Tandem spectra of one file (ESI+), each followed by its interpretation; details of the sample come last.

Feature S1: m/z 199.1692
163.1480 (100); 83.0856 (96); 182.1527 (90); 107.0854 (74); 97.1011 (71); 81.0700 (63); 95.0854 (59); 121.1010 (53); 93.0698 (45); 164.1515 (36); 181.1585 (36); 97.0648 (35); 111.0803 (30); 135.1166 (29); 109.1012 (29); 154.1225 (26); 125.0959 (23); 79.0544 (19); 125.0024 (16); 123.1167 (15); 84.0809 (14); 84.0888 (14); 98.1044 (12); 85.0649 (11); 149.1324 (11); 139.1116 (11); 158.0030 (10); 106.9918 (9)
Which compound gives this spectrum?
Precursor loses H2O to 181.1585, 2 H2O to 163.1480. By mass alone: 154.1225 C9H16NO+, 139.1116 C9H15O+, 125.0959 C8H13O+, 123.1167 C9H15+, 111.0803 C7H11O+, 109.1012 C8H13+, 97.1011 C7H13+, 97.0648 C6H9O+, 95.0854 C7H11+, 85.0649 C5H9O+, 83.0856 C6H11+, 81.0700 C6H9+. No formula scored well. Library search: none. Observed at 6.8 min.

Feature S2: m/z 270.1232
234.1463 (100) <C12H21NNaO2+ (loss of HCl)>; 270.1232 (33) <C12H22ClNNaO2+ precursor>; 252.1960 (10); 212.1642 (5) <C12H22NO2+ (loss of ClNa)>; 109.1011 (4) <C8H13+ (loss of C4H9ClNNaO2)>; 253.1430 (3); 207.1377 (3); 97.0647 (3)
Which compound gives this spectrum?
Best ion formula, uncertain: C12H22ClNNaO2+. Estimated probability 0.88. Observed at 7.3 min.

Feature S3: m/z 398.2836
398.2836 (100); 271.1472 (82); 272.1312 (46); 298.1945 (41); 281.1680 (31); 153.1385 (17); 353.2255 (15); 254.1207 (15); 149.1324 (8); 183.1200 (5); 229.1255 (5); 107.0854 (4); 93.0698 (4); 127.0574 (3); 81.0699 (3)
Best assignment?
Precursor loses C2H7N to 353.2255. By mass alone: 153.1385 C9H17N2+, 149.1324 C11H17+, 107.0854 C8H11+. No formula scored well. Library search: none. Observed at 7.3 min.

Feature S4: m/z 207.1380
172.9553 (100); 189.1272 (63) <C13H17O+ (loss of H2O)>; 207.1379 (61) <C13H19O2+ precursor>; 161.1324 (37) <C12H17+ (loss of CH2O2)>; 171.1167 (29) <C13H15+ (loss of 2 H2O)>; 131.0014 (29); 161.0960 (22) <C11H13O+ (loss of C2H6O)>; 147.1166 (19) <C11H15+ (loss of C2H4O2)>; 149.0120 (18); 180.0112 (17); 112.9909 (16); 123.0803 (16) <C8H11O+ (loss of C5H8O)>; 133.1010 (15) <C10H13+ (loss of C3H6O2)>; 195.0174 (13); 189.0910 (11); 81.0700 (11) <C6H9+ (loss of C7H10O2)>; 109.0647 (11) <C7H9O+ (loss of C6H10O)>; 119.0854 (10) <C9H11+ (loss of C4H8O2)>; 105.0698 (9) <C8H9+ (loss of C5H10O2)>; 95.0854 (8) <C7H11+ (loss of C6H8O2)>; 99.0804 (8) <C6H11O+ (loss of C7H8O)>; 91.0542 (8) <C7H7+ (loss of C6H12O2)>; 177.0066 (8); 93.0698 (8) <C7H9+ (loss of C6H10O2)>; 97.0648 (8) <C6H9O+ (loss of C7H10O)>; 111.0804 (7) <C7H11O+ (loss of C6H8O)>; 129.0697 (7) <C10H9+ (loss of C3H10O2)>; 145.1011 (7) <C11H13+ (loss of C2H6O2)>
Which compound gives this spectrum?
Ion formula C13H19O2+; adduct and structure open. Estimated probability 1.00. Observed at 7.3 min.

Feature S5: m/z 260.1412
189.1272 (100); 207.1377 (72); 161.1324 (52) <C12H17+ (loss of CH6ClNO2)>; 171.1167 (41); 147.1166 (27) <C11H15+ (loss of C2H8ClNO2)>; 123.0803 (16) <C8H11O+ (loss of C5H12ClNO)>; 111.0803 (16) <C7H11O+ (loss of C6H12ClNO)>; 224.1643 (15) <C13H22NO2+ (loss of HCl)>; 179.1428 (15) <C12H19O+ (loss of CH4ClNO)>; 206.1537 (15) <C13H20NO+ (loss of H3ClO)>; 133.1010 (12) <C10H13+ (loss of C3H10ClNO2)>; 81.0700 (11) <C6H9+ (loss of C7H14ClNO2)>; 129.0697 (10) <C10H9+ (loss of C3H14ClNO2)>; 105.0698 (9) <C8H9+ (loss of C5H14ClNO2)>; 91.0541 (9) <C7H7+ (loss of C6H16ClNO2)>; 111.0439 (9) <C6H7O2+ (loss of C7H16ClN)>; 260.1428 (7) <C13H23ClNO2+ precursor>; 95.0854 (7) <C7H11+ (loss of C6H12ClNO2)>; 97.0647 (7) <C6H9O+ (loss of C7H14ClNO)>; 109.0647 (7) <C7H9O+ (loss of C6H14ClNO)>; 119.0854 (7) <C9H11+ (loss of C4H12ClNO2)>; 79.0543 (6) <C6H7+ (loss of C7H16ClNO2)>; 125.0596 (6) <C7H9O2+ (loss of C6H14ClN)>; 93.0698 (6) <C7H9+ (loss of C6H14ClNO2)>; 83.0856 (5) <C6H11+ (loss of C7H12ClNO2)>; 145.1010 (5) <C11H13+ (loss of C2H10ClNO2)>; 143.0855 (5); 225.1484 (5)
Annotation?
Best ion formula, uncertain: C13H23ClNO2+. Estimated probability 0.58. Observed at 7.2 min.

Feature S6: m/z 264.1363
147.1166 (100) <C11H15+ (loss of C2H8KNO2)>; 201.1037 (79) <C12H18K+ (loss of CH5NO2)>; 165.1272 (58) <C11H17O+ (loss of C2H6KNO)>; 81.0699 (41) <C6H9+ (loss of C7H14KNO2)>; 123.1166 (40) <C9H15+ (loss of C4H8KNO2)>; 183.0933 (28); 105.0698 (24) <C8H9+ (loss of C5H14KNO2)>; 107.0854 (19) <C8H11+ (loss of C5H12KNO2)>; 121.1010 (19); 95.0854 (17) <C7H11+ (loss of C6H12KNO2)>; 119.0854 (16) <C9H11+ (loss of C4H12KNO2)>; 218.1304 (16) <C12H21KN+ (loss of CH2O2)>; 264.1351 (16) <C13H23KNO2+ precursor>; 219.1144 (15) <C12H20KO+ (loss of CH3NO)>; 137.1323 (11) <C10H17+ (loss of C3H6KNO2)>; 97.0647 (10) <C6H9O+ (loss of C7H14KNO)>; 247.1099 (10) <C13H20KO2+ (loss of NH3)>; 83.0855 (10) <C6H11+ (loss of C7H12KNO2)>; 91.0541 (9) <C7H7+ (loss of C6H16KNO2)>; 127.0752 (9) <C7H11O2+ (loss of C6H12KN)>; 93.0698 (8) <C7H9+ (loss of C6H14KNO2)>; 105.0100 (7) <C5H6K+ (loss of C8H17NO2)>; 246.1254 (7) <C13H21KNO+ (loss of H2O)>; 183.1375 (7) <C11H19O2+ (loss of C2H4KN)>; 111.0803 (6) <C7H11O+ (loss of C6H12KNO)>; 83.0492 (6) <C5H7O+ (loss of C8H16KNO)>; 79.0543 (6) <C6H7+ (loss of C7H16KNO2)>; 109.0647 (5) <C7H9O+ (loss of C6H14KNO)>
What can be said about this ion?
Best ion formula, uncertain: C13H23KNO2+. Another ion of the same compound would help confirm this. Estimated probability 0.87. Observed at 7.3 min.

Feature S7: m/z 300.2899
300.2891 (100) <C18H38NO2+ precursor>; 282.2790 (53) <C18H36NO+ (loss of H2O)>; 95.0855 (5) <C7H11+>; 81.0708 (4) <C6H9+>; 143.0702 (4); 265.1437 (4); 282.2199 (4); 265.1801 (3); 283.1897 (3); 247.1689 (3); 109.1013 (3) <C8H13+ (loss of C10H25NO2)>; 121.1012 (3); 140.1431 (3) <C9H18N+ (loss of C9H20O2)>; 83.0493 (3) <C5H7O+>; 191.1067 (3); 163.1118 (2); 89.0607 (2); 153.0908 (2); 139.0752 (2); 107.0857 (2) <C8H11+ (loss of C10H27NO2)>; 145.1008 (2); 133.1013 (2); 119.0856 (2); 247.1334 (2); 219.1378 (2); 93.0699 (2); 201.1639 (2); 123.0803 (2)
What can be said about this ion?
Ion C18H38NO2+, likely [M+H]+ of C18H37NO2; structure open. Estimated probability 0.74. Observed at 6.9 min.

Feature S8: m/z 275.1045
203.1065 (100) <C13H15O2+ (loss of CH5KO)>; 239.0834 (51) <C14H16KO+ (loss of 2 H2O)>; 275.1031 (40) <C14H20KO3+ precursor>; 185.0961 (35) <C13H13O+ (loss of CH7KO2)>; 107.0491 (31) <C7H7O+ (loss of C7H13KO2)>; 133.1011 (30) <C10H13+ (loss of C4H7KO3)>; 175.1117 (30) <C12H15O+ (loss of C2H5KO2)>; 257.0933 (28) <C14H18KO2+ (loss of H2O)>; 193.1223 (24) <C12H17O2+ (loss of C2H3KO)>; 157.1012 (23) <C12H13+ (loss of C2H7KO3)>; 221.1168 (20) <C13H17O3+ (loss of CH3K)>; 95.0855 (13) <C7H11+ (loss of C7H9KO3)>; 93.0699 (12) <C7H9+ (loss of C7H11KO3)>; 162.1357 (11); 121.0647 (11) <C8H9O+ (loss of C6H11KO2)>; 143.0855 (10) <C11H11+ (loss of C3H9KO3)>; 109.0648 (10) <C7H9O+ (loss of C7H11KO2)>; 161.0960 (10) <C11H13O+ (loss of C3H7KO2)>; 119.0856 (9) <C9H11+ (loss of C5H9KO3)>; 147.1168 (9) <C11H15+ (loss of C3H5KO3)>; 207.1380 (9) <C13H19O2+ (loss of CHKO)>; 155.0257 (9) <C9H8K+ (loss of C5H12O3)>; 180.1464 (8); 81.0700 (8) <C6H9+ (loss of C8H11KO3)>; 167.0856 (8) <C13H11+ (loss of CH9KO3)>; 131.0854 (8) <C10H11+ (loss of C4H9KO3)>; 79.0544 (8) <C6H7+ (loss of C8H13KO3)>; 215.1835 (8)
What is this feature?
Ion C14H20KO3+, likely [M+K]+ of C14H20O3; structure open. Another ion of the same compound would help confirm this. Estimated probability 0.76. Observed at 7.1 min.

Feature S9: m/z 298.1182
262.1412 (100) <C13H21NNaO3+ (loss of HCl)>; 280.2036 (37); 298.1194 (29) <C13H22ClNNaO3+ precursor>; 263.1277 (12); 91.0541 (12) <C7H7+>; 281.1389 (9); 81.0700 (9) <C6H9+>; 179.1070 (9) <C11H15O2+ (loss of C2H7ClNNaO)>; 119.0856 (8) <C9H11+ (loss of C4H11ClNNaO3)>; 263.1623 (8); 252.2076 (7); 245.1534 (7); 235.1317 (6); 161.0963 (6) <C11H13O+ (loss of C2H9ClNNaO2)>; 217.1231 (6); 95.0855 (6) <C7H11+>; 111.0440 (6) <C6H7O2+ (loss of C7H15ClNNaO)>; 109.0648 (6) <C7H9O+ (loss of C6H13ClNNaO2)>; 133.1012 (6) <C10H13+ (loss of C3H9ClNNaO3)>; 245.1173 (5); 189.0896 (5); 221.1172 (5); 210.1854 (5); 93.0698 (5) <C7H9+>; 147.0803 (5) <C10H11O+ (loss of C3H11ClNNaO2)>; 107.0854 (5) <C8H11+ (loss of C5H11ClNNaO3)>; 280.2635 (4); 253.1437 (4)
Best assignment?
Best ion formula, uncertain: C13H22ClNNaO3+. Estimated probability 0.80. Observed at 6.6 min.

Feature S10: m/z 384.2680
384.2682 (100) <C20H38N3O2S+ precursor>; 140.1069 (87) <C8H14NO+>; 257.1317 (66) <C12H21N2O2S+ (loss of C8H17N)>; 158.1175 (36) <C8H16NO2+>; 258.1158 (33); 284.1789 (33) <C14H26N3OS+ (loss of C6H12O)>; 267.1524 (24) <C14H23N2OS+ (loss of C6H15NO)>; 153.1386 (14) <C9H17N2+>; 95.0855 (13) <C7H11+>; 339.2102 (12) <C18H31N2O2S+ (loss of C2H7N)>; 240.1049 (10) <C12H18NO2S+ (loss of C8H20N2)>; 348.2531 (9); 135.1166 (7) <C10H15+>; 97.1012 (7) <C7H13+>; 215.1098 (5) <C11H19O2S+ (loss of C9H19N3)>; 169.1042 (5) <C10H17S+>; 93.0698 (4) <C7H9+>; 107.0855 (4) <C8H11+>; 81.0700 (3); 123.0804 (3)
Annotation?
Best ion formula, uncertain: C20H38N3O2S+. Estimated probability 0.51. Observed at 6.7 min.

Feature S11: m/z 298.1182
298.1180 (100) <C13H22ClNNaO3+ precursor>; 262.1413 (75) <C13H21NNaO3+ (loss of HCl)>; 191.1065 (19) <C12H15O2+ (loss of CH7ClNNaO)>; 219.1356 (13) <C12H20NaO2+ (loss of CH2ClNO)>; 173.0961 (7) <C12H13O+ (loss of CH9ClNNaO2)>; 280.2079 (7); 163.1117 (6) <C11H15O+ (loss of C2H7ClNNaO2)>; 208.1334 (6) <C12H18NO2+ (loss of CH4ClNaO)>; 145.1011 (5) <C11H13+ (loss of C2H9ClNNaO3)>; 121.1013 (4); 107.0491 (4) <C7H7O+ (loss of C6H15ClNNaO2)>; 244.1096 (3); 149.0960 (3); 81.0700 (3); 95.0856 (3); 263.1639 (3); 119.0857 (3); 97.0647 (2); 227.0836 (2); 263.1288 (2); 235.1325 (2); 131.0857 (2)
Best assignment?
Best ion formula, uncertain: C13H22ClNNaO3+. Estimated probability 0.81. Observed at 7.0 min.

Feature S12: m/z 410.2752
133.0858 (100) <C6H13O3+>; 89.0597 (76) <C4H9O2+>; 172.1332 (26) <C9H18NO2+>; 199.1329 (23) <C11H19O3+>; 93.0699 (15) <C7H9+>; 87.0441 (11) <C4H7O2+>; 154.1225 (11) <C9H16NO+>; 193.1224 (10) <C12H17O2+>; 177.1121 (9) <C8H17O4+>; 123.0803 (8) <C8H11O+>; 95.0493 (8) <C6H7O+>; 95.0854 (8) <C7H11+>; 109.1012 (7) <C8H13+>; 81.0700 (7) <C6H9+>; 91.0543 (7) <C7H7+>; 210.1484 (7) <C12H20NO2+>; 107.0854 (7) <C8H11+>; 153.0907 (7) <C9H13O2+>; 350.2005 (7); 221.1387 (6) <C10H21O5+ (loss of C9H19NO3)>; 119.0853 (6) <C9H11+>; 121.1007 (6); 357.2057 (6); 165.0907 (6) <C10H13O2+>; 191.1064 (6) <C12H15O2+>; 145.1010 (5) <C11H13+>; 221.1175 (5) <C13H17O3+ (loss of C6H23NO5)>; 140.0679 (5)
Annotation?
Best ion formula, uncertain: C19H40NO8+. Estimated probability 0.67. Observed at 7.0 min.

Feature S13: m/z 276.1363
177.1272 (100) <C12H17O+ (loss of CH6ClNO2)>; 195.1378 (92) <C12H19O2+ (loss of CH4ClNO)>; 205.1222 (58); 135.1166 (51) <C10H15+ (loss of C3H8ClNO3)>; 276.1358 (46) <C13H23ClNO3+ precursor>; 159.1167 (39) <C12H15+ (loss of CH8ClNO3)>; 241.1432 (38); 258.1254 (27) <C13H21ClNO2+ (loss of H2O)>; 187.1115 (25); 121.0647 (22) <C8H9O+ (loss of C5H14ClNO2)>; 93.0698 (18) <C7H9+ (loss of C6H14ClNO3)>; 133.1010 (12) <C10H13+ (loss of C3H10ClNO3)>; 81.0700 (12) <C6H9+ (loss of C7H14ClNO3)>; 139.0752 (11) <C8H11O2+ (loss of C5H12ClNO)>; 149.1324 (11) <C11H17+ (loss of C2H6ClNO3)>; 169.1010 (11); 135.0803 (10) <C9H11O+ (loss of C4H12ClNO2)>; 107.0855 (9) <C8H11+ (loss of C5H12ClNO3)>; 153.0908 (9) <C9H13O2+ (loss of C4H10ClNO)>; 145.1010 (8) <C11H13+ (loss of C2H10ClNO3)>; 223.1327 (8); 222.1487 (8) <C13H20NO2+ (loss of H3ClO)>; 95.0855 (8) <C7H11+ (loss of C6H12ClNO3)>; 79.0543 (7) <C6H7+ (loss of C7H16ClNO3)>; 131.0854 (6) <C10H11+ (loss of C3H12ClNO3)>; 117.0697 (6) <C9H9+ (loss of C4H14ClNO3)>; 91.0541 (5) <C7H7+ (loss of C6H16ClNO3)>; 241.1029 (5)
Annotation?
Best ion formula, uncertain: C13H23ClNO3+. Another ion of the same compound would help confirm this. Estimated probability 0.80. Observed at 7.0 min.

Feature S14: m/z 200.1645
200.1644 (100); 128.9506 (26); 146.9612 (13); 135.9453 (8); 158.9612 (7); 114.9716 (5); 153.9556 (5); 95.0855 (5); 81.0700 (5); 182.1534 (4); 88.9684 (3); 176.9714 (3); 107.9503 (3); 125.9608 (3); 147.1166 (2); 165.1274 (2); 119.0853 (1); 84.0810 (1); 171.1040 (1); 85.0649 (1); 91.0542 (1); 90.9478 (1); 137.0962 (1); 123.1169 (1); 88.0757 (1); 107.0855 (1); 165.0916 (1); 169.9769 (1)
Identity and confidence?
Ion formula C11H22NO2+; adduct and structure open. This scan alone may not settle the call. Observed at 6.9 min.

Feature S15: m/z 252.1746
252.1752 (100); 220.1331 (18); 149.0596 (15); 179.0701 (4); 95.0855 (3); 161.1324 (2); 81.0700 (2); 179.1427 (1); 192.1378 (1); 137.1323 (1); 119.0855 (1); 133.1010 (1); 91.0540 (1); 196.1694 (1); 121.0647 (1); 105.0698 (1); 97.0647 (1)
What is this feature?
By mass alone: 95.0855 C7H11+, 81.0700 C6H9+. No formula scored well. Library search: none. Observed at 7.3 min.

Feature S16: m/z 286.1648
97.0647 (100) <C6H9O+ (loss of C8H15NO4)>; 268.2075 (93); 251.1839 (89); 125.0596 (88) <C7H9O2+ (loss of C7H15NO3)>; 233.1535 (87); 173.1323 (83) <C13H17+ (loss of CH7NO5)>; 191.1065 (59) <C12H15O2+ (loss of C2H9NO3)>; 219.1016 (40) <C13H15O3+ (loss of CH9NO2)>; 123.0802 (39) <C8H11O+ (loss of C6H13NO4)>; 95.0855 (34) <C7H11+ (loss of C7H13NO5)>; 223.1888 (31); 177.0908 (31) <C11H13O2+ (loss of C3H11NO3)>; 173.0959 (29) <C12H13O+ (loss of C2H11NO4)>; 133.1010 (29) <C10H13+ (loss of C4H11NO5)>; 121.1011 (29); 81.0700 (28) <C6H9+>; 131.0854 (27) <C10H11+ (loss of C4H13NO5)>; 163.1116 (27) <C11H15O+ (loss of C3H9NO4)>; 269.1974 (26); 201.0909 (26) <C13H13O2+ (loss of CH11NO3)>; 215.1429 (25); 145.1010 (25) <C11H13+ (loss of C3H11NO5)>; 111.0439 (23) <C6H7O2+ (loss of C8H17NO3)>; 193.1222 (22) <C12H17O2+ (loss of C2H7NO3)>; 149.0959 (21) <C10H13O+ (loss of C4H11NO4)>; 119.0855 (21) <C9H11+ (loss of C5H13NO5)>; 107.0855 (20) <C8H11+ (loss of C6H13NO5)>; 109.0647 (20) <C7H9O+ (loss of C7H15NO4)>
Which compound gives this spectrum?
Best ion formula, uncertain: C14H24NO5+. Estimated probability 0.66. Observed at 6.8 min.

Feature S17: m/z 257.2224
240.1956 (100) <C14H26NO2+ (loss of NH3)>; 257.2223 (29) <C14H29N2O2+ precursor>; 212.2006 (17) <C13H26NO+ (loss of CH3NO)>; 176.1432 (13) <C12H18N+ (loss of C2H11NO2)>; 212.1649 (8) <C12H22NO2+ (loss of C2H7N)>; 240.1614 (4); 149.1325 (3)
Best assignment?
Likely N',N'-dimethyldodecanediamide, CN(C)C(=O)CCCCCCCCCCC(N)=O or a close isomer (C14H28N2O2, [M+H]+). Class: Fatty Acyls. Estimated probability 0.77. Observed at 6.7 min.
Structure candidates for C14H28N2O2 [M+H]+, most likely first: N',N'-dimethyldodecanediamide, CN(C)C(=O)CCCCCCCCCCC(N)=O (0.77); not listed (0.23)

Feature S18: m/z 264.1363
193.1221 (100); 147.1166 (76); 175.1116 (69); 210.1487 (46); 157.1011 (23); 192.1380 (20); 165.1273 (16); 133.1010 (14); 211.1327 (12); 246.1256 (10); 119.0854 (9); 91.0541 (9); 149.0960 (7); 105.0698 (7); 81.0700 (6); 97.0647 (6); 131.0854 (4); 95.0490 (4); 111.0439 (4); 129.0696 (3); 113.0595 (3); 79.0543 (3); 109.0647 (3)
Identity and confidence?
By mass alone: 157.1011 C12H13+, 149.0960 C10H13O+, 147.1166 C11H15+, 133.1010 C10H13+, 119.0854 C9H11+, 105.0698 C8H9+, 97.0647 C6H9O+, 91.0541 C7H7+, 81.0700 C6H9+. No formula scored well. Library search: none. Observed at 6.6 min.

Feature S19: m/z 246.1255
113.0596 (100) <C6H9O2+ (loss of C6H12ClN)>; 229.0990 (80) <C12H18ClO2+ (loss of NH3)>; 187.0883 (68) <C10H16ClO+ (loss of C2H5NO)>; 246.1264 (45) <C12H21ClNO2+ precursor>; 81.0700 (44) <C6H9+ (loss of C6H12ClNO2)>; 201.1038 (41) <C11H18ClO+ (loss of CH3NO)>; 183.0934 (28) <C11H16Cl+ (loss of CH5NO2)>; 179.1065 (23); 133.1011 (23) <C10H13+ (loss of C2H8ClNO2)>; 117.0464 (18) <C6H10Cl+ (loss of C6H11NO2)>; 147.1166 (16) <C11H15+ (loss of CH6ClNO2)>; 175.1116 (15); 97.0647 (15) <C6H9O+ (loss of C6H12ClNO)>; 169.0777 (14) <C10H14Cl+ (loss of C2H7NO2)>; 211.0883 (11) <C12H16ClO+ (loss of H2O + NH3)>; 211.1325 (11); 119.0854 (10) <C9H11+ (loss of C3H10ClNO2)>; 193.1225 (10); 161.0959 (9); 88.0757 (7) <C4H10NO+ (loss of C8H11ClO)>; 79.0544 (7) <C6H7+ (loss of C6H14ClNO2)>; 91.0542 (7) <C7H7+ (loss of C5H14ClNO2)>; 215.1278 (6); 151.1116 (6) <C10H15O+ (loss of C2H6ClNO)>; 228.2323 (6); 105.0699 (6) <C8H9+ (loss of C4H12ClNO2)>; 95.0854 (5) <C7H11+ (loss of C5H10ClNO2)>; 106.0862 (5) <C4H12NO2+ (loss of C8H9Cl)>
Identity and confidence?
Best ion formula, uncertain: C12H21ClNO2+. Estimated probability 0.57. Observed at 7.3 min.

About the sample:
Source given for the study: environmental samples
Mass spectrometer: Q Exactive
Preparation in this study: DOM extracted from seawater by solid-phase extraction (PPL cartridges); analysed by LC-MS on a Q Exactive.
Study design: Non-targeted metabolomics of dissolved organic matter extracted from coral reef seawater in Curacao. The runs are environmental samples with blanks and a pooled QC, and no experimental groups are defined.
This injection: extract: solid-phase extraction (PPL); method: Q Exactive LC-MS; setting: coral reef; material: coral reef seawater dissolved organic matter
Dataset: DOM - Curacao Coral Reef
Accession: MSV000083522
